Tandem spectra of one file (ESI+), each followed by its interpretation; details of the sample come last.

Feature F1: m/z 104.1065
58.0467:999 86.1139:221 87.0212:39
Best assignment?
Tentative composition C5H14NO+. A better scan would help confirm this. Much of the strong signal is not assigned to this ion. Elutes at 1.9 min.

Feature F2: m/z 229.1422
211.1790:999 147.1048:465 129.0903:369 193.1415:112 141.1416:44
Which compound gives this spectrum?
Tentative composition C12H21O4+. A better scan would help confirm this. Much of the strong signal is not assigned to this ion. Elutes at 0.1 min.

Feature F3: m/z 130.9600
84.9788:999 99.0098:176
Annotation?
Likely inorganic or metal-containing ion. A better scan would help confirm this. Estimated probability 0.78. Elutes at 1.6 min.

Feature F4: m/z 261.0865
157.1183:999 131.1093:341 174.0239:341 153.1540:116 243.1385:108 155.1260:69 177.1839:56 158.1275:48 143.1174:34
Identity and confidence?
The ion is C8H18N2NaO4S+. A better scan would help confirm this. Elutes at 1.8 min.

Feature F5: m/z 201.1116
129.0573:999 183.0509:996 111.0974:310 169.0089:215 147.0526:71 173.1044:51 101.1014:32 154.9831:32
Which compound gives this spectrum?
Tentative composition C10H17O4+. A better scan would help confirm this. Much of the strong signal is not assigned to this ion. Elutes at 0.7 min.

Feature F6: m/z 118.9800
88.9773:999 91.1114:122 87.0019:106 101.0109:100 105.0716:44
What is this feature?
Likely inorganic or metal-containing ion. A better scan would help confirm this. Estimated probability 0.78. Elutes at 0.1 min.

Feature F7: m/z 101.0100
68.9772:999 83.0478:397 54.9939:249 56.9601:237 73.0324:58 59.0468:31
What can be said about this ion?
Likely inorganic or metal-containing ion. Estimated probability 0.80. Elutes at 1.4 min.

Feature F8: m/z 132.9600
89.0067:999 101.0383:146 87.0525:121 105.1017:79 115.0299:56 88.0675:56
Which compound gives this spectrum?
Likely inorganic or metal-containing ion. A better scan would help confirm this. Estimated probability 0.78. Elutes at 0.5 min.

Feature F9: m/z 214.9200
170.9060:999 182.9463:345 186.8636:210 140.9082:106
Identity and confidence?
Likely inorganic or metal-containing ion. Estimated probability 0.80. Elutes at 1.6 min.

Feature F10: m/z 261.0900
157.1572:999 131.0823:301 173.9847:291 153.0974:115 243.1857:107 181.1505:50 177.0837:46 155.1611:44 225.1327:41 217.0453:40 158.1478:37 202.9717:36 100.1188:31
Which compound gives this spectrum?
Tentative composition C8H18N2NaO4S+. A better scan would help confirm this. Much of the strong signal is not assigned to this ion. Elutes at 1.9 min.

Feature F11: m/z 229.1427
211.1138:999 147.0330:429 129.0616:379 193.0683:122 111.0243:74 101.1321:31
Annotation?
Tentative composition C12H21O4+. A better scan would help confirm this. Much of the strong signal is not assigned to this ion. Elutes at 1.4 min.

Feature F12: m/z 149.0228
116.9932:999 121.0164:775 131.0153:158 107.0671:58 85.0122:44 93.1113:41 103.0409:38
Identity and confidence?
Tentative composition C8H5O3+. A better scan would help confirm this. Much of the strong signal is not assigned to this ion. Elutes at 1.4 min.

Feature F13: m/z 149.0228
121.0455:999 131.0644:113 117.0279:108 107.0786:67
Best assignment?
Tentative composition C8H5O3+. A better scan would help confirm this. Much of the strong signal is not assigned to this ion. Elutes at 1.0 min.

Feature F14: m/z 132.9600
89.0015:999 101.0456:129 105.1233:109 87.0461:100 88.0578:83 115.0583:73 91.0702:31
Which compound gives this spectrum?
Likely inorganic or metal-containing ion. A better scan would help confirm this. Estimated probability 0.78. Elutes at 1.0 min.

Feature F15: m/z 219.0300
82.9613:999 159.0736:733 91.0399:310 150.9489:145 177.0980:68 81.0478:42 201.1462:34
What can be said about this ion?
Likely inorganic or metal-containing ion. A better scan would help confirm this. Estimated probability 0.78. Elutes at 1.8 min.

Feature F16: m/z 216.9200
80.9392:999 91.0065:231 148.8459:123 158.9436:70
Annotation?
Likely inorganic or metal-containing ion. Estimated probability 0.65. Elutes at 1.7 min.

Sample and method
MS platform: LTQ Orbitrap Velos (Thermo Scientific)
Run type: pooled QC
Title: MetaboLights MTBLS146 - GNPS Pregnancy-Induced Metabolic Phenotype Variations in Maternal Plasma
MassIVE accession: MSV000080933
